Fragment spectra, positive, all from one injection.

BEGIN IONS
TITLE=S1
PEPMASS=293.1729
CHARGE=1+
293.173 999 C15H26NaO4+ precursor
275.201 447
235.131 177 C12H20NaO3+ loss of C3H6O
183.100 295 C8H16NaO3+ loss of C7H10O
165.089 141 C8H14NaO2+ loss of C7H12O2
151.112 273 C10H15O+ loss of C5H11NaO3
149.096 210 C10H13O+ loss of C5H13NaO3
125.096 148 C8H13O+ loss of C7H13NaO3
123.042 860 C5H8NaO2+ loss of C10H18O2
119.086 145 C9H11+ loss of C6H15NaO4
111.081 217 C7H11O+ loss of C8H15NaO3
107.086 207 C8H11+ loss of C7H15NaO4
95.086 170 C7H11+ loss of C8H15NaO4
95.049 196 C6H7O+ loss of C9H19NaO3
93.070 638 C7H9+
91.055 189 C7H7+
81.070 222 C6H9+
67.055 166 C5H7+
END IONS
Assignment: Ion C15H26NaO4+, likely [M+Na]+ of C15H26O4; structure open. This scan alone may not settle the call. Estimated probability 0.70. Retention time: 260 s.

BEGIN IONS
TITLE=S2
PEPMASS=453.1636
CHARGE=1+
453.164 975 C22H26N2NaO7+ precursor
331.127 312 C15H20N2NaO5+ loss of C7H6O2
243.075 39
233.079 999 C11H14NaO4+
227.128 285 C12H19O4+
209.116 49
189.112 63 C9H17O4+
163.112 194 C11H15O+
135.117 85 C10H15+
125.097 114 C8H13O+
121.102 57 C9H13+
109.101 34
107.086 56 C8H11+
99.055 103 C4H7N2O+
97.101 87 C7H13+
95.086 53 C7H11+
93.070 34
83.086 45 C6H11+
END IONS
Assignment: Ion formula probably C22H26N2NaO7+. Estimated probability 0.54. Retention time: 257 s.

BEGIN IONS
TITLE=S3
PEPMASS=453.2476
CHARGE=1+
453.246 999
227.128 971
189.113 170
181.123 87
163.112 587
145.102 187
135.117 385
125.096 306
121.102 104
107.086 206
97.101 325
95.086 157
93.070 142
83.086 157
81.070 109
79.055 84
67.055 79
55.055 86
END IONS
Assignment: Possibly a dimer of the ion at 227.128. Fragments with one fitting formula: 163.112 C11H15O+, 145.102 C11H13+, 135.117 C10H15+, 125.096 C8H13O+, 121.102 C9H13+, 107.086 C8H11+, 97.101 C7H13+, 95.086 C7H11+, 93.070 C7H9+, 83.086 C6H11+, 81.070 C6H9+, 79.055 C6H7+, 67.055 C5H7+, 55.055 C4H7+. Formula candidates: C24H37O8+ 0.46. Retention time: 259 s.

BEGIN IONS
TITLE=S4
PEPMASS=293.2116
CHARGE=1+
293.212 999 C18H29O3+ precursor
275.201 185 C18H27O2+ loss of H2O
183.099 73
163.112 68 C11H15O+ loss of C7H14O2
151.112 147 C10H15O+ loss of C8H14O2
149.096 78 C10H13O+ loss of C8H16O2
133.101 78 C10H13+ loss of C8H16O3
123.042 223
111.081 74 C7H11O+ loss of C11H18O2
99.081 83 C6H11O+ loss of C12H18O2
95.086 90 C7H11+ loss of C11H18O3
95.049 103 C6H7O+ loss of C12H22O2
93.070 198 C7H9+
91.054 68 C7H7+
81.070 166 C6H9+
71.086 71 C5H11+
69.070 68 C5H9+
67.055 96 C5H7+
END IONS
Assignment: Composition C18H29O3+; not identified further. Estimated probability 1.00. Retention time: 259 s.

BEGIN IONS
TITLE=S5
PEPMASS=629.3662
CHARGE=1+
586.360 106 C30H52NO10+ loss of HNCO
441.258 66 C22H37N2O7+ loss of C9H16O4
416.265 67 C21H38NO7+
415.232 70 C21H35O8+
398.256 93
228.161 46 C12H22NO3+
228.052 47
227.129 196 C12H19O4+
189.112 125 C9H17O4+
172.134 64 C9H18NO2+
154.123 999 C9H16NO+
137.096 75 C9H13O+
125.097 71 C8H13O+
109.101 107 C8H13+
107.085 59 C8H11+
97.101 146 C7H13+
81.034 45 C5H5O+
55.055 52 C4H7+
END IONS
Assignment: Ion C31H53N2O11+, likely [M+H]+ of C31H52N2O11; structure open. Estimated probability 0.79. Retention time: 260 s.

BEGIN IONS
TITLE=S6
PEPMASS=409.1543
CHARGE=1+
409.156 999 C18H25N4O5S+ precursor
356.390 80
333.168 103 C17H23N3O4+•
311.080 124 C12H15N4O4S+ loss of C6H10O
249.148 84 C15H21O3+ loss of C3H4N4O2S
156.077 312 C6H10N3O2+
156.012 709 C6H6NO2S+
149.060 172 C9H9O2+
139.112 191 C9H15O+
125.096 98 C8H13O+
109.101 86 C8H13+
108.044 125 C6H6NO+
107.086 137 C8H11+
99.081 378 C6H11O+
97.101 75 C7H13+
95.086 126 C7H11+
81.070 297 C6H9+
59.050 93 C3H7O+
END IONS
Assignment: [M+H]+ of C18H24N4O5S; a weak lead is CCCCCC(=O)Nc1ccc(S(=O)(=O)Nc2cc(OC)nc(OC)n2)cc1 or something close to it. Likely class: Benzene and substituted derivatives. Estimated probability 0.52. Retention time: 263 s.
Structure candidates for C18H24N4O5S [M+H]+, most likely first: CCCCCC(=O)Nc1ccc(S(=O)(=O)Nc2cc(OC)nc(OC)n2)cc1 (0.32); COc1cc(NS(=O)(=O)c2ccc(NC(=O)CCC(C)C)cc2)nc(OC)n1 (in silico) (0.04); other (0.64)

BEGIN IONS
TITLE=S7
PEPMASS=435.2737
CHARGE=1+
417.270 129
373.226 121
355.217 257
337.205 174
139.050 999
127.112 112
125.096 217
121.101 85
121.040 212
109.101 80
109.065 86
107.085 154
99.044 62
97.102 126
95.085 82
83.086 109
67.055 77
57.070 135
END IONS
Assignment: Fragments with one fitting formula: 139.050 C6H7N2O2+, 127.112 C8H15O+, 125.096 C8H13O+, 121.101 C9H13+, 109.101 C8H13+, 109.065 C7H9O+, 107.085 C8H11+, 99.044 C5H7O2+, 97.102 C7H13+, 95.085 C7H11+, 83.086 C6H11+, 67.055 C5H7+, 57.070 C4H9+. Retention time: 261 s.

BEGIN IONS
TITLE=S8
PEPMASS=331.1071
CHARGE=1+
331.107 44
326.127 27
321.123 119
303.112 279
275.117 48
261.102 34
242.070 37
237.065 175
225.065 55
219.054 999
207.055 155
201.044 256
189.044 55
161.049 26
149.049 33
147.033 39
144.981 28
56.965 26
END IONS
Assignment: Reads as metal adduct ion. Estimated probability 0.88. Retention time: 264 s.

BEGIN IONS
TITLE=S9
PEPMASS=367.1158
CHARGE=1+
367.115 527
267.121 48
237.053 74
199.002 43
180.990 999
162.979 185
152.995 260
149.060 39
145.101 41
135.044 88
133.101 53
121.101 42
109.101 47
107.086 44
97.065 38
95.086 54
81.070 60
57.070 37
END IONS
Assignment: Formula candidates: C14H24O9P+ 0.87. Under C14H24O9P+: assigned ions: 237.053 C8H14O6P+, 180.990 C4H6O6P+, 162.979 C4H4O5P+, 152.995 C3H6O5P+, 145.101 C11H13+, 135.044 C8H7O2+, 133.101 C10H13+, 121.101 C9H13+, 109.101 C8H13+, 107.086 C8H11+, 95.086 C7H11+, 81.070 C6H9+. Retention time: 262 s.

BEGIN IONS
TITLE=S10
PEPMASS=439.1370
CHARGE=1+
439.137 999 C22H24NaO8+ precursor
381.095 119 C19H18NaO7+ loss of C3H6O
233.079 273 C11H14NaO4+
227.129 106 C12H19O4+
189.112 265 C9H17O4+
163.076 291 C10H11O2+
149.133 115 C11H17+
125.096 411 C8H13O+
121.101 110 C9H13+
107.086 200 C8H11+
105.034 117 C7H5O+
97.101 437 C7H13+
95.086 120 C7H11+
93.070 224 C7H9+
83.086 177 C6H11+
81.070 316 C6H9+
69.070 101 C5H9+
67.055 248 C5H7+
END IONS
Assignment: Ion C22H24NaO8+, likely [M+Na]+ of C22H24O8; structure open. Estimated probability 0.85. Retention time: 262 s.

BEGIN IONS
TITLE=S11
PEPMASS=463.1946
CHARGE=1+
463.194 999 C22H32NaO9+ precursor
421.961 14
341.158 126 C15H26NaO7+ loss of C7H6O2
287.200 14 C19H27O2+ loss of C3H5NaO7
243.084 223 C9H16NaO6+
205.121 15 C11H18NaO2+
191.106 17
147.116 17 C11H15+
133.086 31 C6H13O3+
129.052 36 C4H10NaO3+
111.117 18 C8H15+
109.101 17 C8H13+
95.086 27 C7H11+
89.060 50 C4H9O2+
83.086 21 C6H11+
81.070 17 C6H9+
69.070 31 C5H9+
57.071 16 C4H9+
END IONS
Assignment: Ion formula probably C22H32NaO9+. Estimated probability 0.76. Retention time: 266 s.

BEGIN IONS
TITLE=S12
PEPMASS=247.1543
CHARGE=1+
219.054 146
201.044 28
173.081 22
146.997 47
145.086 66 C7H13O3+ loss of C5H10O2
135.029 25
131.086 27
128.987 21
121.102 32
119.086 25
99.008 28
95.086 28
91.054 31
89.024 999 C3H5O3+ loss of C9H18O2
81.070 29
71.013 187 C3H3O2+ loss of C9H20O3
57.071 148 C4H9+ loss of C8H14O5
56.965 37
END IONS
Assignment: [M+H]+ of C12H22O5; best candidate, uncertain: dibutyl (s)-malate, CCCCOC(=O)CC(O)C(=O)OCCCC. Likely class: Hydroxy acids and derivatives. Estimated probability 0.56. Retention time: 264 s.
Structure candidates for C12H22O5 [M+H]+, most likely first: dibutyl (s)-malate, CCCCOC(=O)CC(O)C(=O)OCCCC (0.56); other (0.44)

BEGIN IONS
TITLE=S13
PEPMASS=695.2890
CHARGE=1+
695.286 436 C32H48NaO15+ precursor
635.269 305 C30H44NaO13+ loss of C2H4O2
253.160 999 C18H21O+
195.117 264 C15H15+
169.102 779 C13H13+
167.086 280 C13H11+
145.101 220 C11H13+
143.086 273 C11H11+
141.070 520 C11H9+
131.086 625 C10H11+
129.070 350 C10H9+
117.070 307 C9H9+
105.070 292 C8H9+
95.049 419 C6H7O+
93.070 220 C7H9+
91.055 431 C7H7+
79.055 289 C6H7+
67.055 481 C5H7+
END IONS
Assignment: Ion C32H48NaO15+, likely [M+Na]+ of C32H48O15; structure open. Another ion of the same compound would help confirm this. Estimated probability 0.76. Retention time: 266 s.

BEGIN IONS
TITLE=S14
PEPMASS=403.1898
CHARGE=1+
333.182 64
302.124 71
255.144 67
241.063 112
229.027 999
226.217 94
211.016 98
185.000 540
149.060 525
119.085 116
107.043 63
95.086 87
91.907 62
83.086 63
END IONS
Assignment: Fragments with one fitting formula: 119.085 C9H11+, 95.086 C7H11+, 83.086 C6H11+. Retention time: 266 s.

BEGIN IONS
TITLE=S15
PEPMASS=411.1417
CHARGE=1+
411.144 999 C21H24NaO7+ precursor
199.134 87 C11H19O3+
163.112 95 C11H15O+
159.116 57
137.096 58 C9H13O+
133.065 106 C9H9O+
125.096 153 C8H13O+
123.081 75 C8H11O+
121.101 78 C9H13+
107.086 80 C8H11+
99.045 83 C5H7O2+
97.102 59 C7H13+
95.086 129 C7H11+
93.070 113 C7H9+
83.086 68 C6H11+
81.070 134 C6H9+
67.055 82 C5H7+
55.055 70 C4H7+
END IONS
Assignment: Ion formula probably C21H24NaO7+. Estimated probability 0.70. Retention time: 259 s.

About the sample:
Organism: Homo sapiens
Mass spectrometer: Q Exactive
Run details: clinical group: Staphylococcus aureus device infection; material: skin swab; time: day 5; extract: ethanol-water (1:1); treatment: bacteriophage therapy with antibiotics; method: C18 reverse phase, positive ESI, Q Exactive
Title: Bacteriophage
Tags: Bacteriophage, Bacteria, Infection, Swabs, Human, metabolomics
